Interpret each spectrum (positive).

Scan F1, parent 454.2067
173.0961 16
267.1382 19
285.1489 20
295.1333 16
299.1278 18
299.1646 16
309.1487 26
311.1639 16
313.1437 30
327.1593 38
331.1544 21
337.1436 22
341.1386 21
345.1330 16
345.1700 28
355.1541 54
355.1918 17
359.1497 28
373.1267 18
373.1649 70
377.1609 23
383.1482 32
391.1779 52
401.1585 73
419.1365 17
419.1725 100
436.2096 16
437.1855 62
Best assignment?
C22H32NO9+; most likely C22H28O9 as [M+NH4]+. No structure assigned. Estimated probability 0.94. Retention 5.7 min.

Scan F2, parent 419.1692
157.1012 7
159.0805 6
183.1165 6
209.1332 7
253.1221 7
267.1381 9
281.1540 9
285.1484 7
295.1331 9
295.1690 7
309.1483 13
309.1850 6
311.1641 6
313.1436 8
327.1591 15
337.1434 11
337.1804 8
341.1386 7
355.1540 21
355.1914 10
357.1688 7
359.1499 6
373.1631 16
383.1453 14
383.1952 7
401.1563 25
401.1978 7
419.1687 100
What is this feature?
Mass differences fit CH2O2 to 373.1631, CH2O2 + H2O to 355.1540. Best ion formula, uncertain: C22H27O8+. Estimated probability 0.73. Retention 5.9 min.

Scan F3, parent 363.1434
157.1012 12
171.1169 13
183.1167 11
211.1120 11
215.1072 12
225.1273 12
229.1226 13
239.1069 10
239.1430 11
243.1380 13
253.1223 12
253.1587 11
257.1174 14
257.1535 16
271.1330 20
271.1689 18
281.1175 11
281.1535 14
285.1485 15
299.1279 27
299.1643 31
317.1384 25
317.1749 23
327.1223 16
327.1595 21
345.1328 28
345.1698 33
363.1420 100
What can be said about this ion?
Mass differences fit H2O to 345.1328, 2 H2O to 327.1223, CH2O2 to 317.1384, CH2O2 + H2O to 299.1279. C19H23O7+; most likely C19H22O7 as [M+H]+. No structure assigned. Estimated probability 0.91. Retention 6.0 min.

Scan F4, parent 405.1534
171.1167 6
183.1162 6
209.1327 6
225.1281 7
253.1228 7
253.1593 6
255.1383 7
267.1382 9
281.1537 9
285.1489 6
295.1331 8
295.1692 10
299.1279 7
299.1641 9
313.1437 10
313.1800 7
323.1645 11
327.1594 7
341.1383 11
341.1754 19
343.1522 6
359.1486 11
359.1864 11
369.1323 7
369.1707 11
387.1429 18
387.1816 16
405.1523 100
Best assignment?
Probably not a sample metabolite as such: calcium adduct ion, CaC15H29N2O8+. Estimated probability 0.69. Retention 6.1 min.

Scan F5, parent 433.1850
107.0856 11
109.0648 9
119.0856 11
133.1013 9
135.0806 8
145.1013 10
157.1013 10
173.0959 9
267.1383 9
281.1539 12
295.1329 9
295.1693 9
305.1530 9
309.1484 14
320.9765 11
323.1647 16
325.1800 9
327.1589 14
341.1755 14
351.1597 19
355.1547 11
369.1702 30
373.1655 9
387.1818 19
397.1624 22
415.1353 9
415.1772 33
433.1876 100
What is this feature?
Mass differences fit CH2O2 + H2O to 369.1702. Best ion formula, uncertain: C23H29O8+. Estimated probability 0.75. Retention 6.1 min.

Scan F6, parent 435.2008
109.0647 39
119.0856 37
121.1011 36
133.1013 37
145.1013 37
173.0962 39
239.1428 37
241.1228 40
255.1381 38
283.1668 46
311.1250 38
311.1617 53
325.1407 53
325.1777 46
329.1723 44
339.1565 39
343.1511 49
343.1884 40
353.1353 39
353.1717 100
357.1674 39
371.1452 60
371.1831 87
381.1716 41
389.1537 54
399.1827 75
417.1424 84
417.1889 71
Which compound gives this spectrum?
Mass differences fit C6H12O6 to 255.1381. The ion is C23H31O8+. A better scan would help confirm this. Retention 6.3 min.

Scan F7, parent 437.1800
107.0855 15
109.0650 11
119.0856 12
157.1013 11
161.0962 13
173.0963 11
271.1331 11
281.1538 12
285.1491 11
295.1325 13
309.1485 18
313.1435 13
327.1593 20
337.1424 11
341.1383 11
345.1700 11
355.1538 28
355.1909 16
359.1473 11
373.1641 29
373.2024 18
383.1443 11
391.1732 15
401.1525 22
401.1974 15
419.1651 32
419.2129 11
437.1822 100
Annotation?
Mass differences fit CH2O2 + H2O to 373.1641. C22H29O9+; most likely C22H28O9 as [M+H]+. No structure assigned. Likely class: Prenol lipids. Estimated probability 0.90. Retention 6.3 min.

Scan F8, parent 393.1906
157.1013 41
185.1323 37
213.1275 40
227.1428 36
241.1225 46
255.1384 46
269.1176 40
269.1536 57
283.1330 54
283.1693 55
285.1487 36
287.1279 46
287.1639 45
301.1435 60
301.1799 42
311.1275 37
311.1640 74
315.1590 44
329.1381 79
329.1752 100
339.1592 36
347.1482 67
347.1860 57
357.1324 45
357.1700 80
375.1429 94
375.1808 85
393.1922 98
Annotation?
Mass differences fit H2O to 375.1808, 2 H2O to 357.1700, C2H6O to 347.1482, CH2O2 + H2O to 329.1752. C21H29O7+; most likely C21H28O7 as [M+H]+. No structure assigned. Estimated probability 0.86. Retention 6.4 min.

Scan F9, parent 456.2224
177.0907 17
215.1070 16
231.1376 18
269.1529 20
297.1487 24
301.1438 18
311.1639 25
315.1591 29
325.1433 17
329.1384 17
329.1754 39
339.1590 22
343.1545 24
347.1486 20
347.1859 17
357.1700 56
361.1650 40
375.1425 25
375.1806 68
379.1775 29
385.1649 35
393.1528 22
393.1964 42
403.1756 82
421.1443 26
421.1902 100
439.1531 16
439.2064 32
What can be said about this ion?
C22H34NO9+; most likely C22H30O9 as [M+NH4]+. No structure assigned. Estimated probability 0.92. Retention 6.4 min.

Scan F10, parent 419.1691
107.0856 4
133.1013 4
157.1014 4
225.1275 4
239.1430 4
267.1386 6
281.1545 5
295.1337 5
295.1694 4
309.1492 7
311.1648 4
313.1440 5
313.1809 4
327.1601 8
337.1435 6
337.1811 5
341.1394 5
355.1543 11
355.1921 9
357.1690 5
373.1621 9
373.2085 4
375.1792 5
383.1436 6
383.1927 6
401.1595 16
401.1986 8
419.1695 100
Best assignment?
Mass differences fit H2O to 401.1595, CO2 to 375.1792, CH2O2 + H2O to 355.1543. Best ion formula, uncertain: C22H27O8+. Estimated probability 0.73. Retention 6.4 min.

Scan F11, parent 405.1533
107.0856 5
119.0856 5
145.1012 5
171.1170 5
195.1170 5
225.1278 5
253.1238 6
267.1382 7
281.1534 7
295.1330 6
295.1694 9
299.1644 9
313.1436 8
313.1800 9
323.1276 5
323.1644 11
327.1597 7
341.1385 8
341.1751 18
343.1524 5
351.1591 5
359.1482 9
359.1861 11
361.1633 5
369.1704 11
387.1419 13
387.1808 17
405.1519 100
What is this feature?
Mass differences fit H2O to 387.1419, CO2 to 361.1633, CH2O2 to 359.1482, CH2O2 + H2O to 341.1385. Fragments with one fitting formula: 171.1170 C13H15+, 145.1012 C11H13+, 107.0856 C8H11+. Retention 6.4 min.

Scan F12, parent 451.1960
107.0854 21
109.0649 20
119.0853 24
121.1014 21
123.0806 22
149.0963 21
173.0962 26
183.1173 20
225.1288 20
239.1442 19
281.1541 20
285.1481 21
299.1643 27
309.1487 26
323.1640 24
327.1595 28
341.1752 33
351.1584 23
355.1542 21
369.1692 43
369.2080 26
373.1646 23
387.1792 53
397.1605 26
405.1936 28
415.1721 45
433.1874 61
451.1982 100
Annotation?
Mass differences fit CH2O2 + H2O to 387.1792. Fragment formulas: 387.1792 C22H27O6+, 369.1692 C22H25O5+, 341.1752 C21H25O4+, 327.1595 C20H23O4+, 299.1643 C19H23O3+, 173.0962 C12H13O+. C23H31O9+; most likely C23H30O9 as [M+H]+. No structure assigned. Estimated probability 0.78. Retention 6.4 min.

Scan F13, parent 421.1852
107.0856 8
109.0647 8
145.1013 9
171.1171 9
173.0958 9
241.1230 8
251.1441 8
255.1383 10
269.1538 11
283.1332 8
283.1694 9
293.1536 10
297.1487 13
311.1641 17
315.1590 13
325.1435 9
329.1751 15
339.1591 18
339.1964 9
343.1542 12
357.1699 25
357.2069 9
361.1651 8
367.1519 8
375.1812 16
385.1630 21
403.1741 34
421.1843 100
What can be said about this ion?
Mass differences fit H2O to 403.1741, CH2O2 to 375.1812, C2H4O2 to 361.1651, CH2O2 + H2O to 357.1699. Assigned ions: 403.1741 C22H27O7+, 357.1699 C21H25O5+. C22H29O8+; most likely C22H28O8 as [M+H]+. No structure assigned. Estimated probability 0.87. Retention 6.6 min.
Ranked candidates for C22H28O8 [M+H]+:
0.10 CC1CC12C(=O)C1=C(C(=O)C2O)C2(C)CCCC(C)(CC(=O)O)C2C(O)C1OC=O
0.90 none of these

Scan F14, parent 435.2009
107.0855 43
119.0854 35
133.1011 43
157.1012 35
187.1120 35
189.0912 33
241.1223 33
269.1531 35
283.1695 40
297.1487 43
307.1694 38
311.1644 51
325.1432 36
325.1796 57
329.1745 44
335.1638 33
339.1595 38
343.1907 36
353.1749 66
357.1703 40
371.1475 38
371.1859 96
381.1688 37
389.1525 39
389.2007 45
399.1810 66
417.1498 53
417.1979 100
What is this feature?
Mass differences fit 2 H2O to 399.1810, 3 H2O to 381.1688, CH2O2 + H2O to 371.1859. Main product ions: 399.1810 C23H27O6+, 371.1859 C22H27O5+, 353.1749 C22H25O4+, 329.1745 C20H25O4+, 325.1796 C21H25O3+, 311.1644 C20H23O3+. C23H31O8+; most likely C23H30O8 as [M+H]+. No structure assigned. Estimated probability 0.83. Retention 6.6 min.

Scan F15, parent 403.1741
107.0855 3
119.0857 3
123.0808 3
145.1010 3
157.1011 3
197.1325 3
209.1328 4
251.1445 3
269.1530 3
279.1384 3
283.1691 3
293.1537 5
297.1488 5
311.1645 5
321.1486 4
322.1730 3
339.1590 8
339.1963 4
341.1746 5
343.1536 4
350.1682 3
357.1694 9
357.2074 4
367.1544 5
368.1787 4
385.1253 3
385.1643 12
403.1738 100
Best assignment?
Mass differences fit H2O to 385.1643, 2 H2O to 367.1544, CH2O2 to 357.1694, CH2O2 + H2O to 339.1590. The ion is C22H27O7+. A better scan would help confirm this. Estimated probability 0.97. Retention 6.6 min.

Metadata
Source given for the study: environmental samples
Instrument: Q Exactive
Sample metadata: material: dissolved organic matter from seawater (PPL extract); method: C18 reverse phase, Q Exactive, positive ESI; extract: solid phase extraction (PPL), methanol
Dataset: Lab ETNP 2017 and 2018
